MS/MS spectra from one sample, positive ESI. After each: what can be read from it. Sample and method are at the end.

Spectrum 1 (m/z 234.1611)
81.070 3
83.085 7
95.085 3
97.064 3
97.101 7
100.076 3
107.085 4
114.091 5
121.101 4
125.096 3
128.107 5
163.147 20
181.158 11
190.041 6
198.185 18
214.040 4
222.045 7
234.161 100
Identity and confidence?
Losses from the precursor: HCl to 198.185. Fragments: 198.185 C12H24NO+, 114.091 C6H12NO+, 97.101 C7H13+, 83.085 C6H11+. Ion formula probably C12H25ClNO+. Estimated probability 0.79. RT 523 s.

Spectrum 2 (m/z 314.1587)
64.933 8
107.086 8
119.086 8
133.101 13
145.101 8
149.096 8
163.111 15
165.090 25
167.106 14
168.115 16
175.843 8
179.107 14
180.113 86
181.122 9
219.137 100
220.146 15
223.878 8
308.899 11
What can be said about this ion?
Ion formula probably C15H24NO6+. This spectrum alone may not be enough to confirm it. Estimated probability 0.63. RT 488 s.

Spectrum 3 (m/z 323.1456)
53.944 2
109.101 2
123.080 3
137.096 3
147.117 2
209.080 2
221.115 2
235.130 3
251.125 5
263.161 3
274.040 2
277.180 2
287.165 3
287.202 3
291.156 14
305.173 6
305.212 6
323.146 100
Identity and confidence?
Main product ions: 251.125 C12H20NaO4+, 235.130 C12H20NaO3+, 137.096 C9H13O+, 123.080 C8H11O+. Ion formula probably C15H24NaO6+. RT 493 s.

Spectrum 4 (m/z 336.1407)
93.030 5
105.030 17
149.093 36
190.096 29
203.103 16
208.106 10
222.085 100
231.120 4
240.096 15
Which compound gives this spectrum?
Tentative formulas, best first: C15H23NNaO6+ 0.09. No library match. RT 485 s.

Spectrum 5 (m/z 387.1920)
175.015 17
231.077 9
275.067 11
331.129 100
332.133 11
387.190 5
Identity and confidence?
Losses from the precursor: C4H8 to 331.129. Tentative formulas, best first: C19H32O6P+ 0.47. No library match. RT 506 s.

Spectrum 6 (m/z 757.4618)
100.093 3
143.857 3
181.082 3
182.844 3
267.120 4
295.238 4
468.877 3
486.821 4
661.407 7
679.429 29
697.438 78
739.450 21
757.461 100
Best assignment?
Losses from the precursor: H2O to 739.450. Peaks explained: 739.450 C42H63N2O9+, 697.438 C40H61N2O8+, 679.429 C40H59N2O7+, 661.407 C41H57O7+. Ion C42H65N2O10+, likely [M+H]+ of C42H64N2O10; structure open. Estimated probability 0.70. RT 482 s.
Possible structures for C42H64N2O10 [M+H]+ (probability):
- CNCCNCC1(O)C2OC(=O)C=C2C2C(CC3(O)C2(C)CCC2C3(O)CC3CC(C(C)C4CCCC4)CCC4C(O)CCC2(C=O)C34OC(C)=O)C1O (in silico): 0.05
- CNCCNCC1(O)C2OC(=O)C=C2C2C(CC3(OC(C)=O)C2(C)CCC2C3(O)CC3CC(C(C)C4CCCC4)CCC4C(O)CCC2(C=O)C34O)C1O (in silico): 0.03
- CNCCNCC1(O)C2OC(=O)C=C2C2C(CC3(O)C2(C)CCC2C3(O)CC3CC(C(C)C4CCCC4)CCC4C(OC(C)=O)CCC2(C=O)C34O)C1O (in silico): 0.03
- something else: 0.89

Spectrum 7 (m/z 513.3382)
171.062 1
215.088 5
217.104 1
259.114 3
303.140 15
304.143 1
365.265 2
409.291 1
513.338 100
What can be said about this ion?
Fragment formulas: 365.265 C20H38NaO4+, 303.140 C12H24NaO7+, 259.114 C10H20NaO6+, 215.088 C8H16NaO5+. Ion C26H50NaO8+, likely [M+Na]+ of C26H50O8; structure open. Estimated probability 0.76. RT 524 s.

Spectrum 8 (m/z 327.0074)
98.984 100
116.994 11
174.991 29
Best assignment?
Ion formula probably C9H19Cl3O4P+. Estimated probability 0.88. RT 490 s.
Possible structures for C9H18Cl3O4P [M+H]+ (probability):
- Tris(1-chloro-2-propyl)phosphate, CC(CCl)OP(=O)(OC(C)CCl)OC(C)CCl: 0.30
- Tris(2-chloropropyl) phosphate, CC(Cl)COP(=O)(OCC(C)Cl)OCC(C)Cl: 0.04
- something else: 0.66

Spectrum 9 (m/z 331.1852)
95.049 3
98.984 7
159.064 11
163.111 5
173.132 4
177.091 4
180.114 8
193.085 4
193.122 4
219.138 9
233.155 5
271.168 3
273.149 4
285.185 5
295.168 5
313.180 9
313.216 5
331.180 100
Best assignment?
Fragments with one fitting formula: 173.132 C13H17+, 163.111 C11H15O+, 159.064 C7H11O4+, 95.049 C6H7O+. No confident formula. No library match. RT 486 s.

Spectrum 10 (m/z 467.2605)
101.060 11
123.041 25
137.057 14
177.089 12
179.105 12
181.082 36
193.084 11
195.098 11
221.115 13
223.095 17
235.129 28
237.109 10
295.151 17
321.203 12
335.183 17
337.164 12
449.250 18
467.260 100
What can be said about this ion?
Losses from the precursor: H2O to 449.250, C6H10O4 to 321.203. Likely Probimane, CC(CN1CC(=O)N(CN2CCOCC2)C(=O)C1)N1CC(=O)N(CN2CCOCC2)C(=O)C1 (C21H34N6O6, [M+H]+). Estimated probability 0.82. RT 474 s.
Possible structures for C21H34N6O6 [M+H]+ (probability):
- Probimane, CC(CN1CC(=O)N(CN2CCOCC2)C(=O)C1)N1CC(=O)N(CN2CCOCC2)C(=O)C1: 0.82
- something else: 0.18

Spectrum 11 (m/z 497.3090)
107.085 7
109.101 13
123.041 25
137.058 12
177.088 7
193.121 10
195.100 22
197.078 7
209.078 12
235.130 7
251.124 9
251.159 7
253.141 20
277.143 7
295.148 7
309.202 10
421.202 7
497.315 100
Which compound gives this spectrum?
Fragments with one fitting formula: 109.101 C8H13+, 107.085 C8H11+. No confident formula. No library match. RT 517 s.

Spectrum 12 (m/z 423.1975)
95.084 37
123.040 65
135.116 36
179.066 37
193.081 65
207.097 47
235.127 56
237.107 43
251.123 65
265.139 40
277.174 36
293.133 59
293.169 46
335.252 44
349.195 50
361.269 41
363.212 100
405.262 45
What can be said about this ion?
Ion formula probably C20H32NaO8+. This scan alone may not settle the call. RT 503 s.

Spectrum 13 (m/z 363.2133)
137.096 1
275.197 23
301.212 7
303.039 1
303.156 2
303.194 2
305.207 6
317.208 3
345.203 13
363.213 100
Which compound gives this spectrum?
Losses from the precursor: H2O to 345.203, CH2O2 to 317.208. Ion C19H32NaO5+, likely [M+Na]+ of C19H32O5; structure open. Estimated probability 0.77. RT 487 s.

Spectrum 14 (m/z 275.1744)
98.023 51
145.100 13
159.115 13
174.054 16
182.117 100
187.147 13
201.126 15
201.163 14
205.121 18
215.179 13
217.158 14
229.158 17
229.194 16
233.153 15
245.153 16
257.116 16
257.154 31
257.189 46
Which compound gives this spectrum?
Ion C16H23N2O2+, likely [M+H]+ of C16H22N2O2; structure open. This scan alone may not settle the call. Estimated probability 0.75. RT 512 s.

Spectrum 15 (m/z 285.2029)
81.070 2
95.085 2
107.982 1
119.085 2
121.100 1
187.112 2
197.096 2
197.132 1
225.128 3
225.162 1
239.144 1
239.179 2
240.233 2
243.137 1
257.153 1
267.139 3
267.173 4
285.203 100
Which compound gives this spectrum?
Fragments with one fitting formula: 81.070 C6H9+. No confident formula. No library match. RT 507 s.

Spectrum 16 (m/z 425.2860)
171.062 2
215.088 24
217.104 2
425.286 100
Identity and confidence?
Peaks explained: 217.104 C8H18NaO5+, 215.088 C8H16NaO5+, 171.062 C6H12NaO4+. Ion C22H42NaO6+, likely [M+Na]+ of C22H42O6; structure open. Estimated probability 0.76. RT 523 s.

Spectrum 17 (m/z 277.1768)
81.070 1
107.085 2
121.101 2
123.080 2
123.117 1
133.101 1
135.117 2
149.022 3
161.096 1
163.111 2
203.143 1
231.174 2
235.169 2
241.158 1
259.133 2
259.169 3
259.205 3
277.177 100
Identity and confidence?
Ion formula C15H26NaO3+; adduct and structure open. Another ion of the same compound would help confirm this. RT 491 s.

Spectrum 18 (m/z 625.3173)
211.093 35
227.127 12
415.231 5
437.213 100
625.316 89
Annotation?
Fragments: 437.213 C21H34NaO8+, 415.231 C21H35O8+, 227.127 C12H19O4+, 211.093 C9H16NaO4+. Ion formula probably C30H50NaO12+. RT 508 s.

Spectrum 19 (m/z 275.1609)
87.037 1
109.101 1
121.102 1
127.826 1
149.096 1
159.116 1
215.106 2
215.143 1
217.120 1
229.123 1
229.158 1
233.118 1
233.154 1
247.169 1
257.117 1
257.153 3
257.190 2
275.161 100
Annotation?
Ion formula C15H24NaO3+; adduct and structure open. Another ion of the same compound would help confirm this. RT 477 s.

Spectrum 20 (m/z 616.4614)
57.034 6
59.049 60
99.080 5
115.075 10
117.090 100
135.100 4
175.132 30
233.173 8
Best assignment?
Main product ions: 175.132 C9H19O3+, 117.090 C6H13O2+, 59.049 C3H7O+. Likely PPG (10), CC(O)COC(C)COC(C)COC(C)COC(C)COC(C)COC(C)COC(C)COC(C)COC(C)CO (C30H62O11, [M+NH4]+). Estimated probability 0.80. RT 498 s.
Possible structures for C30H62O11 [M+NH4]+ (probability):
- PPG (10), CC(O)COC(C)COC(C)COC(C)COC(C)COC(C)COC(C)COC(C)COC(C)COC(C)CO: 0.80
- CC(O)COC(C)COC(C)COC(C)COC(C)COCC(C)OCC(C)OCC(C)OCC(C)OCC(C)O: 0.06
- something else: 0.14

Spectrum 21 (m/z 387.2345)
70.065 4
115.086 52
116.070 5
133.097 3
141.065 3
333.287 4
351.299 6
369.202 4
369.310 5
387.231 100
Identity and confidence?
Fragments with one fitting formula: 141.065 C6H9N2O2+, 133.097 C5H13N2O2+, 116.070 C5H10NO2+, 115.086 C5H11N2O+, 70.065 C4H8N+. No confident formula. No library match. RT 488 s.

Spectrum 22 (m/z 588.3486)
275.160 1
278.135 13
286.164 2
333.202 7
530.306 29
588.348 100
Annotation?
Fragment formulas: 530.306 C28H45NNaO7+, 333.202 C18H30NaO4+, 278.135 C13H21NNaO4+. Ion formula probably C31H51NNaO8+. Estimated probability 0.67. RT 515 s.

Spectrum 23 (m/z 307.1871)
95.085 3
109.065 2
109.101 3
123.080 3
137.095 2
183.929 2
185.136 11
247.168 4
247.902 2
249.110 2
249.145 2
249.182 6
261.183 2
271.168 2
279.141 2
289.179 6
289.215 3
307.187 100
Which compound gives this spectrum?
Fragments with one fitting formula: 137.095 C9H13O+, 123.080 C8H11O+, 109.101 C8H13+, 95.085 C7H11+. No confident formula. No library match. RT 505 s.

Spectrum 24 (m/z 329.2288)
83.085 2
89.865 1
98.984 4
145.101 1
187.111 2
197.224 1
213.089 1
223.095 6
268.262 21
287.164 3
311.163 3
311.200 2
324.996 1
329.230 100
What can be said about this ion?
Ion formula C16H34NaO5+; adduct and structure open. Another ion of the same compound would help confirm this. RT 511 s.

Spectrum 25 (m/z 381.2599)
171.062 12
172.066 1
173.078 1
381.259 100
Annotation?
Fragment formulas: 173.078 C6H14NaO4+, 171.062 C6H12NaO4+. Ion formula probably C20H38NaO5+. Estimated probability 0.67. RT 521 s.

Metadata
Source given for the study: environmental samples
MS platform: LTQ Orbitrap Elite
Run details: method: LC-MS/MS positive mode, LTQ Orbitrap Elite; material: aerosol; setting: coastal air; latitude and longitude as deposited: 32.87 N, 117.25 W
Dataset: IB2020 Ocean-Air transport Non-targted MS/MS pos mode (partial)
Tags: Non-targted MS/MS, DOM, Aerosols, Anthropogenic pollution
